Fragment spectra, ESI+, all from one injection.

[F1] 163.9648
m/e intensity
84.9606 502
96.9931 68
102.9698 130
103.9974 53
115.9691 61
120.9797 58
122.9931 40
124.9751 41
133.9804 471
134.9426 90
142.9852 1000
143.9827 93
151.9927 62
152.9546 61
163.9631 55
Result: Reads as inorganic or metal-containing ion. Retention time: 25 s.

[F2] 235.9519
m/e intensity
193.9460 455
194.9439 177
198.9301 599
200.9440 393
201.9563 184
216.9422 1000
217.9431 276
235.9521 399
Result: Reads as inorganic or metal-containing ion. Retention time: 250 s.

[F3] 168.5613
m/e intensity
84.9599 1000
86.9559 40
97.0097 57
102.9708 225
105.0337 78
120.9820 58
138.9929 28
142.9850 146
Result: Reads as inorganic or metal-containing ion. Retention time: 276 s.

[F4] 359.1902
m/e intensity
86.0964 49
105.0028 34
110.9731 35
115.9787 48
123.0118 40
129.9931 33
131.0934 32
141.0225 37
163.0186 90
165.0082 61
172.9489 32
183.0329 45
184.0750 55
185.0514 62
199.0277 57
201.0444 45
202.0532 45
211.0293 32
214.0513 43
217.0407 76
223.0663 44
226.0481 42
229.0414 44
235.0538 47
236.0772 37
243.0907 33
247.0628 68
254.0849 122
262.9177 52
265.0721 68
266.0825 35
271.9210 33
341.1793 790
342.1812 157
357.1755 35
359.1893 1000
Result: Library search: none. Ranked ion formulas (unconfirmed): C19H24FN4O2+ 0.23. Neutral losses: H2O to 341.1793. Retention time: 406 s.

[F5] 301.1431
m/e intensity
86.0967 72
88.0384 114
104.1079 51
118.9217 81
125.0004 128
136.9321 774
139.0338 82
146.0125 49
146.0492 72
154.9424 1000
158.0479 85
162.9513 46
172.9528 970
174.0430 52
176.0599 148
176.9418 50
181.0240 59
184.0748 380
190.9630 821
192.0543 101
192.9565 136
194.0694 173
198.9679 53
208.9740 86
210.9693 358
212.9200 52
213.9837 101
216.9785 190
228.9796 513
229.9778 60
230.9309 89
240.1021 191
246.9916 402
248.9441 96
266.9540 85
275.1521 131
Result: Likely iron adduct ion: FeC10H28N3O2Na+. Retention time: 415 s.

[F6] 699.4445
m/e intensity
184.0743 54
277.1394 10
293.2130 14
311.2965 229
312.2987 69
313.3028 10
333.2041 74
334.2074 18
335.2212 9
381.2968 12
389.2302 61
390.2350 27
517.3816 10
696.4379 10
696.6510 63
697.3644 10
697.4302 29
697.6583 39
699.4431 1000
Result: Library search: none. Ranked ion formulas (unconfirmed): C43H57F2N4O2+ 0.15. Retention time: 498 s.

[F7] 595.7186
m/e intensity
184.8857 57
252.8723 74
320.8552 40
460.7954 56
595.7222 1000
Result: Reads as inorganic or metal-containing ion. Retention time: 575 s.

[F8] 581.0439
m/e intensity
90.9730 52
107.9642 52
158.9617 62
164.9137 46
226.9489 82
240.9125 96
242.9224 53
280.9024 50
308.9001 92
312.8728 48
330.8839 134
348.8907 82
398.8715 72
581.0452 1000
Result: Reads as inorganic or metal-containing ion. Retention time: 580 s.

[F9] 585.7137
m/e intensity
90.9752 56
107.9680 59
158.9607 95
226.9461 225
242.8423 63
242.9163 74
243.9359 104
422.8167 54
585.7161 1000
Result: Reads as inorganic or metal-containing ion. Retention time: 597 s.

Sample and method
Sample origin: Mus musculus
MS platform: impact
Preparation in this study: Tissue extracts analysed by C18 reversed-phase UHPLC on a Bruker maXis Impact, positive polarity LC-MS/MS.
Material: uterus
Treatment: GBS colonization
Method: C18 RP-UHPLC positive maXis Impact
Tags: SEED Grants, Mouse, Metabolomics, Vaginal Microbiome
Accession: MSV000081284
